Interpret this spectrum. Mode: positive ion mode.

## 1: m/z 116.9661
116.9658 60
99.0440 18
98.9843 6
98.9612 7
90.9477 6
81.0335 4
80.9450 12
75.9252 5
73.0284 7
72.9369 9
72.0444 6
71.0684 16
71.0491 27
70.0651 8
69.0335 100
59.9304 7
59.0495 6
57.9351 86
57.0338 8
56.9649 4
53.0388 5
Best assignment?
Likely inorganic or metal-containing ion. A better scan would help confirm this. Confidence 0.78. Eluted at 312 s.

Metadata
Source: Homo sapiens
Sample metadata: method: LC-MS/MS positive, data-dependent MS2 setting IE1; material: vaginal fluid
Title: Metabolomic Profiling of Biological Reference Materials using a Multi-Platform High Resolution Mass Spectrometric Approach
